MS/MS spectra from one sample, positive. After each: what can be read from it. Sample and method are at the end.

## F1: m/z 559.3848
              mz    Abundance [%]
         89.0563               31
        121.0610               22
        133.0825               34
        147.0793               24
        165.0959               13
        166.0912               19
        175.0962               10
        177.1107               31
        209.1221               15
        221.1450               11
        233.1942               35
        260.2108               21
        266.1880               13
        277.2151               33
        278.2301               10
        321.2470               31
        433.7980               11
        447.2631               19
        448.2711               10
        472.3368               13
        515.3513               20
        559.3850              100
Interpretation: The ion is C30H55O9+. Another ion of the same compound would help confirm this. RT 11.3 min.

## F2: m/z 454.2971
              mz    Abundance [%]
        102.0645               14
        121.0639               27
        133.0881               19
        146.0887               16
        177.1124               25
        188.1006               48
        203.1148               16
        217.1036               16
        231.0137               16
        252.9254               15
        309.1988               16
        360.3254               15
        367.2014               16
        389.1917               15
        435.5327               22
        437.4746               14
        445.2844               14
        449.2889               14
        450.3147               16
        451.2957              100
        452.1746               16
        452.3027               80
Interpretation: Fragments with one fitting formula: 102.0645 C3H8N3O+. No confident formula. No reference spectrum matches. RT 11.4 min.

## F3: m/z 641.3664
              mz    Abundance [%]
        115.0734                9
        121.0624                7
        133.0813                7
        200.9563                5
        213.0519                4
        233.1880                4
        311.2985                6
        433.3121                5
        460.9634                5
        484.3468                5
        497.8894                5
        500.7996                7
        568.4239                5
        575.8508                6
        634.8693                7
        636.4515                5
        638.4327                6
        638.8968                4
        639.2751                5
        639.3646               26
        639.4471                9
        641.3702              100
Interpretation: The ion is C32H58KO10+. Another ion of the same compound would help confirm this. RT 11.4 min.

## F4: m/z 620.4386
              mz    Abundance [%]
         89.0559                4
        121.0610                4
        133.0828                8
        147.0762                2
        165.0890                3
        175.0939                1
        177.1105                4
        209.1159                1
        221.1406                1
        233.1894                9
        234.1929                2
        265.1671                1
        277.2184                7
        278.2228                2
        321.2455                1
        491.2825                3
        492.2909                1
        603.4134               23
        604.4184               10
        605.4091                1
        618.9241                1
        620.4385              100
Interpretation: [M+NH4]+ of C32H58O10; best candidate, uncertain: Igepal CA, CC(C)(C)CC(C)(C)c1ccc(OCCOCCOCCOCCOCCOCCOCCOCCOCCO)cc1. Likely class: Benzene and substituted derivatives. RT 11.4 min.
Peak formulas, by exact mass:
620.4385 C32H62NO10+ precursor
603.4134 C32H59O10+ (loss of NH3)
491.2825 C24H43O10+
233.1894 C16H25O+
209.1159 C12H17O3+
177.1105 C8H17O4+
165.0890 C10H13O2+
Structure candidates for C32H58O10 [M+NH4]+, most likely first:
Igepal CA, CC(C)(C)CC(C)(C)c1ccc(OCCOCCOCCOCCOCCOCCOCCOCCOCCO)cc1 0.59
CCCCCCCCc1ccc(OCCOCCOCCOCCOCCOCCOCCOCCOCCO)cc1 0.13
other 0.28

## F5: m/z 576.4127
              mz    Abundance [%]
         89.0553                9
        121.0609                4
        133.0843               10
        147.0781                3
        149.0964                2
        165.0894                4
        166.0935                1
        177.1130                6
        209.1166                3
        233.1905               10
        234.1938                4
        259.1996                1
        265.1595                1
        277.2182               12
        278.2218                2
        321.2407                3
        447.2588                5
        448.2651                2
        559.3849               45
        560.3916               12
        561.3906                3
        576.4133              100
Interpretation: [M+NH4]+ of C30H54O9, probably Anapoe-X-114, CC(C)(C)CC(C)(C)c1ccc(OCCOCCOCCOCCOCCOCCOCCOCCO)cc1. Likely class: Benzene and substituted derivatives. RT 11.4 min.
Peak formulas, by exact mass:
576.4133 C30H58NO9+ precursor
559.3849 C30H55O9+ (loss of NH3)
447.2588 C22H39O9+
233.1905 C16H25O+
209.1166 C12H17O3+
177.1130 C8H17O4+
165.0894 C10H13O2+
Structure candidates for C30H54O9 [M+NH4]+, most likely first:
Anapoe-X-114, CC(C)(C)CC(C)(C)c1ccc(OCCOCCOCCOCCOCCOCCOCCOCCO)cc1 0.74
CCCCCCCCc1ccc(OCCOCCOCCOCCOCCOCCOCCOCCO)cc1 0.04
other 0.22

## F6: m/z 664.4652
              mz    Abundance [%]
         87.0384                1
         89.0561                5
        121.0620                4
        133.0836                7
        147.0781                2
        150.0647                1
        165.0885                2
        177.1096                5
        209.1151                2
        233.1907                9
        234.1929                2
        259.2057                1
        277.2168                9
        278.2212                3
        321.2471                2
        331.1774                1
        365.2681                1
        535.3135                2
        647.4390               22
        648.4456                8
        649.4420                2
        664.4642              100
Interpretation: [M+NH4]+ of C34H62O11; best candidate, uncertain: Oxtoxynol-10, CC(C)(C)CC(C)(C)c1ccc(OCCOCCOCCOCCOCCOCCOCCOCCOCCOCCO)cc1. Likely class: Benzene and substituted derivatives. RT 11.4 min.
Peak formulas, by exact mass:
664.4642 C34H66NO11+ precursor
647.4390 C34H63O11+ (loss of NH3)
535.3135 C26H47O11+
365.2681 C22H37O4+
277.2168 C18H29O2+
259.2057 C18H27O+
233.1907 C16H25O+
209.1151 C12H17O3+
Structure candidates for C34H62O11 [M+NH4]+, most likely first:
Oxtoxynol-10, CC(C)(C)CC(C)(C)c1ccc(OCCOCCOCCOCCOCCOCCOCCOCCOCCOCCO)cc1 0.59
CCCCCCCCc1ccc(OCCOCCOCCOCCOCCOCCOCCOCCOCCOCCO)cc1 0.10
CCCCCC(C)(C)c1ccc(OCCOCCOCCOCCOCCOCCOCCOCCOCCOCCO)cc1 0.04
other 0.27

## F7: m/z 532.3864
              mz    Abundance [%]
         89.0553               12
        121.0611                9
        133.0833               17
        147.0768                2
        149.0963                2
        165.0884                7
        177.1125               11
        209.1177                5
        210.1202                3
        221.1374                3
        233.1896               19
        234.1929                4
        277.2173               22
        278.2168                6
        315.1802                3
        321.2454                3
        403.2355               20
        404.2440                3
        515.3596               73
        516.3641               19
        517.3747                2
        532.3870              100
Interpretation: [M+NH4]+ of C28H50O8, probably CC(C)(C)CC(C)(C)c1ccc(OCCOCCOCCOCCOCCOCCOCCO)cc1. Likely class: Benzene and substituted derivatives. RT 11.4 min.
Peak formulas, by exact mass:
532.3870 C28H54NO8+ precursor
515.3596 C28H51O8+ (loss of NH3)
277.2173 C18H29O2+
233.1896 C16H25O+
209.1177 C12H17O3+
Structure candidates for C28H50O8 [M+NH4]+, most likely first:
CC(C)(C)CC(C)(C)c1ccc(OCCOCCOCCOCCOCCOCCOCCO)cc1 0.76
CCCCCC(C)(C)c1ccc(OCCOCCOCCOCCOCCOCCOCCO)cc1 0.04
other 0.20

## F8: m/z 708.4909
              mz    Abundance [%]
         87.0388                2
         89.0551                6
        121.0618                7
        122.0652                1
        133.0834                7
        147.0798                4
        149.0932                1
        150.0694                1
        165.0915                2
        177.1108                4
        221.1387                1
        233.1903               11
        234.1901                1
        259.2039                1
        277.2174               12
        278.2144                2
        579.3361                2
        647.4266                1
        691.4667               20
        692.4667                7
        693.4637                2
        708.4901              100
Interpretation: [M+NH4]+ of C36H66O12; best candidate, uncertain: Octoxynol-11, CC(C)(C)CC(C)(C)c1ccc(OCCOCCOCCOCCOCCOCCOCCOCCOCCOCCOCCO)cc1. RT 11.4 min.
Peak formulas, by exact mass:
708.4901 C36H70NO12+ precursor
691.4667 C36H67O12+ (loss of NH3)
579.3361 C28H51O12+
277.2174 C18H29O2+
259.2039 C18H27O+
233.1903 C16H25O+
221.1387 C10H21O5+
177.1108 C8H17O4+
165.0915 C10H13O2+
147.0798 C10H11O+
Structure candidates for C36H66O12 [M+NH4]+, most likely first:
Octoxynol-11, CC(C)(C)CC(C)(C)c1ccc(OCCOCCOCCOCCOCCOCCOCCOCCOCCOCCOCCO)cc1 0.51
CCCCCCCCc1ccc(OCCOCCOCCOCCOCCOCCOCCOCCOCCOCCOCCO)cc1 0.11
other 0.38

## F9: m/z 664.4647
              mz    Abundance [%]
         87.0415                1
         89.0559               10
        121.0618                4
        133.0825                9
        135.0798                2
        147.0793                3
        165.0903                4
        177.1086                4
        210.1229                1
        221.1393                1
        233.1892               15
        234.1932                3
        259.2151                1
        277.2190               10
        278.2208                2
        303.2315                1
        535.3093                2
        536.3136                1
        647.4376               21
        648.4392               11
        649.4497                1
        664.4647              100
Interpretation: [M+NH4]+ of C34H62O11; best candidate, uncertain: Oxtoxynol-10, CC(C)(C)CC(C)(C)c1ccc(OCCOCCOCCOCCOCCOCCOCCOCCOCCOCCO)cc1. Likely class: Benzene and substituted derivatives. RT 11.4 min.
Peak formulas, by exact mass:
664.4647 C34H66NO11+ precursor
647.4376 C34H63O11+ (loss of NH3)
535.3093 C26H47O11+
303.2315 C20H31O2+
233.1892 C16H25O+
221.1393 C10H21O5+
165.0903 C10H13O2+
147.0793 C10H11O+
135.0798 C9H11O+
Structure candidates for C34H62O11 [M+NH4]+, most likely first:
Oxtoxynol-10, CC(C)(C)CC(C)(C)c1ccc(OCCOCCOCCOCCOCCOCCOCCOCCOCCOCCO)cc1 0.59
CCCCCCCCc1ccc(OCCOCCOCCOCCOCCOCCOCCOCCOCCOCCO)cc1 0.10
CCCCCC(C)(C)c1ccc(OCCOCCOCCOCCOCCOCCOCCOCCOCCOCCO)cc1 0.04
other 0.27

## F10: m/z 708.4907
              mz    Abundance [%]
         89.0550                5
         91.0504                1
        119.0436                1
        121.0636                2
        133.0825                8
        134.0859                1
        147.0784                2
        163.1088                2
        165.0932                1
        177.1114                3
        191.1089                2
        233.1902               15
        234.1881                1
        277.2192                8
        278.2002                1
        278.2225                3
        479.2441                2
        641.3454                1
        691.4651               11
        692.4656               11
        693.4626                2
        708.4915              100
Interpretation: [M+NH4]+ of C36H66O12; best candidate, uncertain: Octoxynol-11, CC(C)(C)CC(C)(C)c1ccc(OCCOCCOCCOCCOCCOCCOCCOCCOCCOCCOCCO)cc1. RT 11.4 min.
Peak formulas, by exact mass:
708.4915 C36H70NO12+ precursor
691.4651 C36H67O12+ (loss of NH3)
479.2441 C22H39O11+
233.1902 C16H25O+
177.1114 C8H17O4+
147.0784 C10H11O+
121.0636 C8H9O+
Structure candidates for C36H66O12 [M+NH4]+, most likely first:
Octoxynol-11, CC(C)(C)CC(C)(C)c1ccc(OCCOCCOCCOCCOCCOCCOCCOCCOCCOCCOCCO)cc1 0.50
CCCCCCCCc1ccc(OCCOCCOCCOCCOCCOCCOCCOCCOCCOCCOCCO)cc1 0.11
other 0.39

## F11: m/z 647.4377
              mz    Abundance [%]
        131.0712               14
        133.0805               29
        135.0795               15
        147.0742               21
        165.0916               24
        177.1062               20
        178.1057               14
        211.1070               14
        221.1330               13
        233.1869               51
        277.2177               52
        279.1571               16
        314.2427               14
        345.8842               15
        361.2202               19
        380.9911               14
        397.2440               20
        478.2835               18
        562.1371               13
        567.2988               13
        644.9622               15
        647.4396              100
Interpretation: Tentative composition C34H63O11+. RT 11.4 min.

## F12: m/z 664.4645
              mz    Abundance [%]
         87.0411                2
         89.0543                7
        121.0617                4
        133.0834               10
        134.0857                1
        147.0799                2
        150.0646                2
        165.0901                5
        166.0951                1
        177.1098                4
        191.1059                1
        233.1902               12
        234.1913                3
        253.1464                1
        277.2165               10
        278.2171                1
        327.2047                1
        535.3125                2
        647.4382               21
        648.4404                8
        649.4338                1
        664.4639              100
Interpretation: [M+NH4]+ of C34H62O11; best candidate, uncertain: Oxtoxynol-10, CC(C)(C)CC(C)(C)c1ccc(OCCOCCOCCOCCOCCOCCOCCOCCOCCOCCO)cc1. Likely class: Benzene and substituted derivatives. RT 11.4 min.
Peak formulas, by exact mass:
664.4639 C34H66NO11+ precursor
647.4382 C34H63O11+ (loss of NH3)
535.3125 C26H47O11+
277.2165 C18H29O2+
233.1902 C16H25O+
191.1059 C12H15O2+
177.1098 C8H17O4+
165.0901 C10H13O2+
147.0799 C10H11O+
Structure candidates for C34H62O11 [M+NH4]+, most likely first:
Oxtoxynol-10, CC(C)(C)CC(C)(C)c1ccc(OCCOCCOCCOCCOCCOCCOCCOCCOCCOCCO)cc1 0.59
CCCCCCCCc1ccc(OCCOCCOCCOCCOCCOCCOCCOCCOCCOCCO)cc1 0.10
CCCCCC(C)(C)c1ccc(OCCOCCOCCOCCOCCOCCOCCOCCOCCOCCO)cc1 0.04
other 0.27

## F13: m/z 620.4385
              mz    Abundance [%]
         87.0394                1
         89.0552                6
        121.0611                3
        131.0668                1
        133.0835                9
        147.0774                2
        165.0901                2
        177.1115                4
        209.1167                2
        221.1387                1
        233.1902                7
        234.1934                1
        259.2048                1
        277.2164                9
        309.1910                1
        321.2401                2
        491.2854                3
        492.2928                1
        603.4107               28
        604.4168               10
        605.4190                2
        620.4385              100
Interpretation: [M+NH4]+ of C32H58O10; best candidate, uncertain: Igepal CA, CC(C)(C)CC(C)(C)c1ccc(OCCOCCOCCOCCOCCOCCOCCOCCOCCO)cc1. Likely class: Benzene and substituted derivatives. RT 11.5 min.
Peak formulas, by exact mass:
620.4385 C32H62NO10+ precursor
603.4107 C32H59O10+ (loss of NH3)
491.2854 C24H43O10+
321.2401 C20H33O3+
277.2164 C18H29O2+
233.1902 C16H25O+
209.1167 C12H17O3+
177.1115 C8H17O4+
165.0901 C10H13O2+
Structure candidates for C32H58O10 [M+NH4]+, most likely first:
Igepal CA, CC(C)(C)CC(C)(C)c1ccc(OCCOCCOCCOCCOCCOCCOCCOCCOCCO)cc1 0.59
CCCCCCCCc1ccc(OCCOCCOCCOCCOCCOCCOCCOCCOCCO)cc1 0.13
other 0.28

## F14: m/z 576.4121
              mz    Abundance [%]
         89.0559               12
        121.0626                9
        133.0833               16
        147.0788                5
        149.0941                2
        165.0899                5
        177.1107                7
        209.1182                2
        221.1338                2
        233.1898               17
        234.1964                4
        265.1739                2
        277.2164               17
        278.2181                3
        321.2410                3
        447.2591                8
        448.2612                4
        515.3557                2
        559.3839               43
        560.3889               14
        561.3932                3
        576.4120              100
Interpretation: [M+NH4]+ of C30H54O9, probably Anapoe-X-114, CC(C)(C)CC(C)(C)c1ccc(OCCOCCOCCOCCOCCOCCOCCOCCO)cc1. Likely class: Benzene and substituted derivatives. RT 11.5 min.
Peak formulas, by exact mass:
576.4120 C30H58NO9+ precursor
559.3839 C30H55O9+ (loss of NH3)
515.3557 C28H51O8+ (loss of C2H7NO)
447.2591 C22H39O9+
277.2164 C18H29O2+
233.1898 C16H25O+
221.1338 C17H17+
209.1182 C12H17O3+
177.1107 C8H17O4+
165.0899 C10H13O2+
149.0941 C10H13O+
147.0788 C10H11O+
Structure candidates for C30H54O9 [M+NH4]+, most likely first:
Anapoe-X-114, CC(C)(C)CC(C)(C)c1ccc(OCCOCCOCCOCCOCCOCCOCCOCCO)cc1 0.74
CCCCCCCCc1ccc(OCCOCCOCCOCCOCCOCCOCCOCCO)cc1 0.04
other 0.22

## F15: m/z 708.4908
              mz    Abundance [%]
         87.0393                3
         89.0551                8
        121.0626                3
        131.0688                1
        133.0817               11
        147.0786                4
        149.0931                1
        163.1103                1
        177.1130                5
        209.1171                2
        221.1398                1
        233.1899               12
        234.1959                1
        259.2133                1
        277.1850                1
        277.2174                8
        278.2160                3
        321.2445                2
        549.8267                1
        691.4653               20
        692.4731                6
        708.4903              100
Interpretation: [M+NH4]+ of C36H66O12; best candidate, uncertain: Octoxynol-11, CC(C)(C)CC(C)(C)c1ccc(OCCOCCOCCOCCOCCOCCOCCOCCOCCOCCOCCO)cc1. RT 11.5 min.
Peak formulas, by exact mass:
708.4903 C36H70NO12+ precursor
691.4653 C36H67O12+ (loss of NH3)
277.2174 C18H29O2+
233.1899 C16H25O+
209.1171 C12H17O3+
177.1130 C8H17O4+
163.1103 C11H15O+
147.0786 C10H11O+
131.0688 C6H11O3+
Structure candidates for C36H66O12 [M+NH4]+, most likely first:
Octoxynol-11, CC(C)(C)CC(C)(C)c1ccc(OCCOCCOCCOCCOCCOCCOCCOCCOCCOCCOCCO)cc1 0.51
CCCCCCCCc1ccc(OCCOCCOCCOCCOCCOCCOCCOCCOCCOCCOCCO)cc1 0.11
other 0.38

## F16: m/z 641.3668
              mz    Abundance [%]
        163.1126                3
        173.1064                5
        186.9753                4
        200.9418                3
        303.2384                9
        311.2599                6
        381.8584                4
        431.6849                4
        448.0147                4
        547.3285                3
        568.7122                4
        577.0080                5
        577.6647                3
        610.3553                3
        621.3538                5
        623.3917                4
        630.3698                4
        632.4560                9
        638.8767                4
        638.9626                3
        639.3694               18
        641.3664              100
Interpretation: The ion is C32H58KO10+. Another ion of the same compound would help confirm this. RT 11.5 min.

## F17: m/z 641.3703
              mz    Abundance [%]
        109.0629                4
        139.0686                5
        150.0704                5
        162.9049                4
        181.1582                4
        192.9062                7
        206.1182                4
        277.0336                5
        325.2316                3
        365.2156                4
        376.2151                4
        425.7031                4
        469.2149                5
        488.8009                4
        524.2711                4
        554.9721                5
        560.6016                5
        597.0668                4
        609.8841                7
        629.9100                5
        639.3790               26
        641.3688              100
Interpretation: The ion is C32H58KO10+. Another ion of the same compound would help confirm this. RT 11.5 min.

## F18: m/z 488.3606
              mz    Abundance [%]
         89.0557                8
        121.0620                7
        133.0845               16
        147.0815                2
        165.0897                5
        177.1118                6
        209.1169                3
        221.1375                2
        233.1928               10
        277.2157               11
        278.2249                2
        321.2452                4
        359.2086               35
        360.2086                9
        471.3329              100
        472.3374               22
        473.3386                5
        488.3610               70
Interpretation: [M+NH4]+ of C26H46O7, probably CC(C)(C)CC(C)(C)c1ccc(OCCOCCOCCOCCOCCOCCO)cc1. Likely class: Benzene and substituted derivatives. RT 11.5 min.
Peak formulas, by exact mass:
488.3610 C26H50NO7+ precursor
471.3329 C26H47O7+ (loss of NH3)
359.2086 C18H31O7+
165.0897 C10H13O2+
Structure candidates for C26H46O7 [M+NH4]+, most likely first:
CC(C)(C)CC(C)(C)c1ccc(OCCOCCOCCOCCOCCOCCO)cc1 0.76
other 0.24

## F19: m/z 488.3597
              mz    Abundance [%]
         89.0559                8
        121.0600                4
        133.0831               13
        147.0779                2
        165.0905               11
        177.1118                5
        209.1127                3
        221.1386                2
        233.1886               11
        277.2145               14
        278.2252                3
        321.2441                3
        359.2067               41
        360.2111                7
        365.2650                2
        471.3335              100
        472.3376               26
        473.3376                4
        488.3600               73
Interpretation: [M+NH4]+ of C26H46O7, probably CC(C)(C)CC(C)(C)c1ccc(OCCOCCOCCOCCOCCOCCO)cc1. Likely class: Benzene and substituted derivatives. RT 11.5 min.
Peak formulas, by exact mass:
488.3600 C26H50NO7+ precursor
471.3335 C26H47O7+ (loss of NH3)
359.2067 C18H31O7+
233.1886 C16H25O+
165.0905 C10H13O2+
Structure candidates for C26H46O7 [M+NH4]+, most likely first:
CC(C)(C)CC(C)(C)c1ccc(OCCOCCOCCOCCOCCOCCO)cc1 0.76
other 0.24

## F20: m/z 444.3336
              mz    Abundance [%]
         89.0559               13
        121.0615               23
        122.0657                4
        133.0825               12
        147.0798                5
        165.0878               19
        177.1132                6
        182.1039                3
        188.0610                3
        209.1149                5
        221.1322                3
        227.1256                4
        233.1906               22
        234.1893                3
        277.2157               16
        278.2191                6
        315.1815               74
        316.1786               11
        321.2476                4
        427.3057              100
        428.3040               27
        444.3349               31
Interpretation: [M+NH4]+ of C24H42O6, probably CC(C)(C)CC(C)(C)c1ccc(OCCOCCOCCOCCOCCO)cc1. Likely class: Benzene and substituted derivatives. This scan alone may not settle the call. RT 11.6 min.
Peak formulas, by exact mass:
444.3349 C24H46NO6+ precursor
427.3057 C24H43O6+ (loss of NH3)
315.1815 C16H27O6+
233.1906 C16H25O+
227.1256 C12H19O4+
209.1149 C12H17O3+
147.0798 C10H11O+
Structure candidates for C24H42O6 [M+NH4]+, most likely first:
CC(C)(C)CC(C)(C)c1ccc(OCCOCCOCCOCCOCCO)cc1 0.72
other 0.28

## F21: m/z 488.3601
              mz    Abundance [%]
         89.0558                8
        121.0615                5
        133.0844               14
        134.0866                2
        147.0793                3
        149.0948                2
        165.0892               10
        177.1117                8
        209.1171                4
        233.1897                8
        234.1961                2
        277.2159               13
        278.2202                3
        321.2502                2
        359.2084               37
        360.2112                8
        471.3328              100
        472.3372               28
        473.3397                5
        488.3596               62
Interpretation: [M+NH4]+ of C26H46O7, probably CC(C)(C)CC(C)(C)c1ccc(OCCOCCOCCOCCOCCOCCO)cc1. Likely class: Benzene and substituted derivatives. RT 11.6 min.
Peak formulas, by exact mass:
488.3596 C26H50NO7+ precursor
471.3328 C26H47O7+ (loss of NH3)
359.2084 C18H31O7+
233.1897 C16H25O+
165.0892 C10H13O2+
Structure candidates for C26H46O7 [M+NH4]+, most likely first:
CC(C)(C)CC(C)(C)c1ccc(OCCOCCOCCOCCOCCOCCO)cc1 0.76
other 0.24

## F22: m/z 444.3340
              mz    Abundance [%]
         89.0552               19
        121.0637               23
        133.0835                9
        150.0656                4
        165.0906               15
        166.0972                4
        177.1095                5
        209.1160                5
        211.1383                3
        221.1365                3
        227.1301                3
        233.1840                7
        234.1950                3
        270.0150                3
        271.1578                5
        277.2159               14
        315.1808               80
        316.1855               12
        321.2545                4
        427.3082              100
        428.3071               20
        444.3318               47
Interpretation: The ion is C24H46NO6+. This scan alone may not settle the call. RT 11.6 min.

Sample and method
Organism or sample type: Citrus sinensis
Mass spectrometer: maXis 4G
Material: leaf
Extract: ethanol (100%)
Study: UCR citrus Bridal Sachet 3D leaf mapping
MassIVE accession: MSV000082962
